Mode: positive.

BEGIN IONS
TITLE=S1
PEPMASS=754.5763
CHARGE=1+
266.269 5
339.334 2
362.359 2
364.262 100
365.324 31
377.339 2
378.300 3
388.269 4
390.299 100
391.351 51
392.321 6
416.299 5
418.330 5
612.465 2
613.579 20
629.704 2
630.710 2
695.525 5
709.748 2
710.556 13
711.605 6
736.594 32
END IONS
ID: Tentative composition C43H81NO7P+. It comes off at 22.4 min.

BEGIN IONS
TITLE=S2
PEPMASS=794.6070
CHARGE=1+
184.077 100 C12H10NO+
508.528 4
526.404 14 C30H57NO4P+
610.622 1
611.626 2
652.693 2
653.663 7
733.626 5
734.623 45
735.621 21
750.512 2
END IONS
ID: C46H85NO7P+; most likely C46H84NO7P as [M+H]+. No structure assigned. Class: Glycerophospholipids. Confidence 0.82. It comes off at 21.6 min.

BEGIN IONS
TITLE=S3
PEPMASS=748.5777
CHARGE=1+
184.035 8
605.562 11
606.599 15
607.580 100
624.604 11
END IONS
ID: Tentative composition C41H81NO8P+. What was isolated is the M+2 isotope of that ion. It comes off at 22.4 min.

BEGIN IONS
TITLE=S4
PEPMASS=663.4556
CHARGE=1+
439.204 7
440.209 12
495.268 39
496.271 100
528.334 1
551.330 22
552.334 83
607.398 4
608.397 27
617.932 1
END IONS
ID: Likely Tris(2,4-di-tert-butylphenyl)phosphate, CC(C)(C)c1ccc(OP(=O)(Oc2ccc(C(C)(C)C)cc2C(C)(C)C)Oc2ccc(C(C)(C)C)cc2C(C)(C)C)c(C(C)(C)C)c1 (C42H63O4P, [M+H]+). It comes off at 21.4 min.

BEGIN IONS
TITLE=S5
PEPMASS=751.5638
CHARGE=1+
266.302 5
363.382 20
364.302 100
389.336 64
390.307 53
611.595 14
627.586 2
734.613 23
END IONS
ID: Tentative composition C44H80O7P+. This scan alone may not settle the call. Much of the strong signal is not assigned to this ion. It comes off at 21.4 min.

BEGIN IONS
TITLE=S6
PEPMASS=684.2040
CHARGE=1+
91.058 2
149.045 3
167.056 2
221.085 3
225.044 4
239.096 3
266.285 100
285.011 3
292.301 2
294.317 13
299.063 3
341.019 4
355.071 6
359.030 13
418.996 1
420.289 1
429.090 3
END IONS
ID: Reads as siloxane background ion. Confidence 0.95. It comes off at 21.9 min.

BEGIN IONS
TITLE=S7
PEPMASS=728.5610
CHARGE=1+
266.323 3
273.250 2
337.292 10
339.293 4
364.277 100
365.316 36
390.292 14 C28H38O+•
392.288 34
587.518 2
710.554 21
END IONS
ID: Tentative composition C41H79NO7P+. Confidence 0.78. It comes off at 22.4 min.

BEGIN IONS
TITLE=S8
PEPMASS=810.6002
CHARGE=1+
95.086 2
97.102 1
109.102 1
146.982 100 C2H5NaO4P+
184.074 4
239.238 1
265.254 1
441.240 2
467.255 3
469.270 1
495.286 1
605.553 45 C39H73O4+
627.535 66
751.528 25 C41H77NaO8P+ (C3H9N lost)
810.602 12 C44H86NNaO8P+ precursor
END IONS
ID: Composition C44H86NNaO8P+; not identified further. This scan alone may not settle the call. Confidence 0.92. It comes off at 22.1 min.

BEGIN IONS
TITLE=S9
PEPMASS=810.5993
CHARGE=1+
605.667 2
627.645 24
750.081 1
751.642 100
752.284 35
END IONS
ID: Tentative composition C44H86NNaO8P+. This scan alone may not settle the call. Much of the strong signal is not assigned to this ion. It comes off at 22.3 min.

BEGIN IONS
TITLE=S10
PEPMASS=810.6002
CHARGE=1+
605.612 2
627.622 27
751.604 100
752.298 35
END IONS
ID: Composition C44H86NNaO8P+; not identified further. This scan alone may not settle the call. It comes off at 22.1 min.

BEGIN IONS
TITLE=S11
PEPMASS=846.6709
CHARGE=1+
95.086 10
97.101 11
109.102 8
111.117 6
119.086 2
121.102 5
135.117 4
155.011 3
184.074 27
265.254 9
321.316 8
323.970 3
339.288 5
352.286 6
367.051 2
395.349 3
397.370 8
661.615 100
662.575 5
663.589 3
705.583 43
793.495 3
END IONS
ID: Fragments with one fitting formula: 111.117 C8H15+, 109.102 C8H13+, 97.101 C7H13+, 95.086 C7H11+. It comes off at 22.3 min.

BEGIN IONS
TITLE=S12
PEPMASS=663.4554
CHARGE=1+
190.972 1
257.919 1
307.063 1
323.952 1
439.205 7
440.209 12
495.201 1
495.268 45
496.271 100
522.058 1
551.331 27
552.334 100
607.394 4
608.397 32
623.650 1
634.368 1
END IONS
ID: Likely Tris(2,4-di-tert-butylphenyl)phosphate, CC(C)(C)c1ccc(OP(=O)(Oc2ccc(C(C)(C)C)cc2C(C)(C)C)Oc2ccc(C(C)(C)C)cc2C(C)(C)C)c(C(C)(C)C)c1 (C42H63O4P, [M+H]+). It comes off at 21.3 min.

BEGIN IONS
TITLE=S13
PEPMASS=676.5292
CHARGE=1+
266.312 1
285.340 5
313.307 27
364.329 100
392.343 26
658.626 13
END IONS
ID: Tentative composition C37H75NO7P+. This scan alone may not settle the call. Much of the strong signal is not assigned to this ion. It comes off at 21.8 min.

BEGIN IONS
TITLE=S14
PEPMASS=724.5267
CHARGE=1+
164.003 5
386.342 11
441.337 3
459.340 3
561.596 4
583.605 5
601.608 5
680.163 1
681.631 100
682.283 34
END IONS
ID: Composition C39H76NNaO7P+; not identified further. This scan alone may not settle the call. Much of the strong signal is not assigned to this ion. It comes off at 21.9 min.

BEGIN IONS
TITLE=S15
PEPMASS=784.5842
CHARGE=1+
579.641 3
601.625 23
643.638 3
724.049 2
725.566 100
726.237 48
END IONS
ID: Tentative composition C42H84NNaO8P+. This scan alone may not settle the call. It comes off at 22.1 min.

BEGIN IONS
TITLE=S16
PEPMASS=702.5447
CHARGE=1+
266.299 4
313.291 24
336.315 2
339.296 83
390.292 100
438.263 1
684.534 47 C39H75NO6P+ (H2O lost)
END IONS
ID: Tentative composition C39H77NO7P+. Class: Glycerophospholipids. Confidence 0.86. It comes off at 21.8 min.

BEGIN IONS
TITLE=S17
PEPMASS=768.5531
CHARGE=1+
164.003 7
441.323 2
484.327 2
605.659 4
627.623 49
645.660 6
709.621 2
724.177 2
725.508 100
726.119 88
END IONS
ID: Composition C41H80NNaO8P+; not identified further. This scan alone may not settle the call. Much of the strong signal is not assigned to this ion. It comes off at 22.4 min.

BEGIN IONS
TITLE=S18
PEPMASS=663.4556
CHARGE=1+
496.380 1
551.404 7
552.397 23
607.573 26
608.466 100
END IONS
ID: Composition C42H64O4P+; not identified further. This scan alone may not settle the call. Much of the strong signal is not assigned to this ion. It comes off at 21.4 min.

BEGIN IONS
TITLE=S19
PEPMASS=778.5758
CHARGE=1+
266.327 10
385.426 1
386.328 2
387.414 2
389.417 9
390.354 19
392.401 7
393.392 5
394.355 2
415.380 100 C25H51O4+
416.301 1
538.408 2
637.602 11
760.610 28
END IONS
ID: Composition C45H81NO7P+; not identified further. Class: Glycerophospholipids. This scan alone may not settle the call. Confidence 0.92. It comes off at 21.7 min.

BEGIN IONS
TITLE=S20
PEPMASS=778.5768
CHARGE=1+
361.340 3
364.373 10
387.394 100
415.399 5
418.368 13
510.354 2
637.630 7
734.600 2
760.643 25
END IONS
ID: Tentative composition C45H81NO7P+. Much of the strong signal is not assigned to this ion. It comes off at 22.0 min.

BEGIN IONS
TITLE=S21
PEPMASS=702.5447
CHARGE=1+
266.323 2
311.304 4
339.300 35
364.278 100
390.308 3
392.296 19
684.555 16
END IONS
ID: Tentative composition C39H77NO7P+. Class: Glycerophospholipids. This scan alone may not settle the call. Confidence 0.80. It comes off at 22.0 min.

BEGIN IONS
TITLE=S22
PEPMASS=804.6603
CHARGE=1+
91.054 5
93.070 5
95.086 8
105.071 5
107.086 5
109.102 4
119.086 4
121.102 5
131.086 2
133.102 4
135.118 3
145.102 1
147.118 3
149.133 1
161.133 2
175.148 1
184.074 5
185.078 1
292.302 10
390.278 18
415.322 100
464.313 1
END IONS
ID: Fragments with one fitting formula: 121.102 C9H13+, 95.086 C7H11+. It comes off at 21.8 min.

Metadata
Organism or sample type: Homo sapiens
Acquired on: LTQ Orbitrap Velos
This injection: strain: HEK293T; treatment: GFP plasmid; time: 48 h; material: cells
Title: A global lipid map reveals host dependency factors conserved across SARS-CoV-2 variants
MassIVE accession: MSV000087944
